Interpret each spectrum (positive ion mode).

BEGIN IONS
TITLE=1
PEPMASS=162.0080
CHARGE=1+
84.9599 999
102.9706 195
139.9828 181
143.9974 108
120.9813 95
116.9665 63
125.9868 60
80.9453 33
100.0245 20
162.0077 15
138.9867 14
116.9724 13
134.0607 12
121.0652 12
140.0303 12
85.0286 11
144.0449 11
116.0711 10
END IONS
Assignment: Likely inorganic or metal-containing ion. RT = 0.2 min

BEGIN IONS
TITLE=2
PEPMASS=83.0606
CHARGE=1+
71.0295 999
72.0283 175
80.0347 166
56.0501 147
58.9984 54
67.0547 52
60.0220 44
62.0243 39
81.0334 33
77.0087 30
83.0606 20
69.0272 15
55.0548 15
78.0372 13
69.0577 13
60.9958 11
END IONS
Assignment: C4H7N2+; most likely C4H6N2 as [M+H]+. No structure assigned. Some main peaks are unassigned, so the spectrum may be mixed. RT = 0.2 min

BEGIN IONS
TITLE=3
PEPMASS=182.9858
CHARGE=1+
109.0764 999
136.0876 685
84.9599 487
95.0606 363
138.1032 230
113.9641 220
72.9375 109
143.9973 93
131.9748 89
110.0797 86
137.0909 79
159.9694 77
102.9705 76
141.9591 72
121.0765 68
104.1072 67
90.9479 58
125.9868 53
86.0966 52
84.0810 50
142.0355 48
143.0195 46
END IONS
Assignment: Likely inorganic or metal-containing ion. A better scan would help confirm this. RT = 0.2 min

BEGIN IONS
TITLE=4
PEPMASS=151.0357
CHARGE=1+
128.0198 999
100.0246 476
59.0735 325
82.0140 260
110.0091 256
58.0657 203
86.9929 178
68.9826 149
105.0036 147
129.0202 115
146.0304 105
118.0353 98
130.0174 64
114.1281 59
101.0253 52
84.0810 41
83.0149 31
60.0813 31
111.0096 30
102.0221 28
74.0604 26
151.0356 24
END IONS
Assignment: Probably not a sample metabolite as such: magnesium adduct ion, MgC5H7N2O2+. RT = 0.2 min

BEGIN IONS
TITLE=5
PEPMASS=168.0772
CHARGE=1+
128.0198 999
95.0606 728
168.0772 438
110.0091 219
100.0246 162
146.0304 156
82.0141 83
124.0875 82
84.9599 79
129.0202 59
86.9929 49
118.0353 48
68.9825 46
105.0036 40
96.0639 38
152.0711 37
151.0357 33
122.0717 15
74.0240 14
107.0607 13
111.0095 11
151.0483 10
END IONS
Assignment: Ion formula C7H10N3O2+; adduct and structure open. Some main peaks are unassigned, so the spectrum may be mixed. RT = 0.2 min

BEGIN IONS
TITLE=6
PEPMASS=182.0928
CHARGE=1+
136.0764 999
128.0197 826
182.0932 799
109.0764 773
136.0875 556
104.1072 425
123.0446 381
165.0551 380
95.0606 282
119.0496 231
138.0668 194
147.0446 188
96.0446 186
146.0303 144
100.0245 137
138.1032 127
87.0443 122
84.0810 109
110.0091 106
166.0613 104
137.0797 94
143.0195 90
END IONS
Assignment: C8H12N3O2+; most likely C8H11N3O2 as [M+H]+. No structure assigned. RT = 0.3 min

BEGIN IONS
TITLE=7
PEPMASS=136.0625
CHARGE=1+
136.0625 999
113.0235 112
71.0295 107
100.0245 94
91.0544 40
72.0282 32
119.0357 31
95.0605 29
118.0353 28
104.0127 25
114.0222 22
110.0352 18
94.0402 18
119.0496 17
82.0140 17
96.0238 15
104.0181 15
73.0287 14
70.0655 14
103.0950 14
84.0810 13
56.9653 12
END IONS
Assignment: Ion formula C5H6N5+; adduct and structure open. A better scan would help confirm this. RT = 0.3 min

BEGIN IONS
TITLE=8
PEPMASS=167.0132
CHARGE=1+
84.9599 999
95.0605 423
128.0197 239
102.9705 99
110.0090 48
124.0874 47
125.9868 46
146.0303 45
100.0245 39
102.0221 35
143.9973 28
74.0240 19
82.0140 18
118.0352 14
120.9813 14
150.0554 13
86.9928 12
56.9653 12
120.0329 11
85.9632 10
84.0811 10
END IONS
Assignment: Likely inorganic or metal-containing ion. A better scan would help confirm this. RT = 0.3 min

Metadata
Source: Mus musculus
MS platform: Q-Exactive
Preparation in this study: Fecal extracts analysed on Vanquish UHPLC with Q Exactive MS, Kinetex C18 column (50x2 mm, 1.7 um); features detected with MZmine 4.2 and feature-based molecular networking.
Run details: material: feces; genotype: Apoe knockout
Title: ApoEKO IHC mousegut
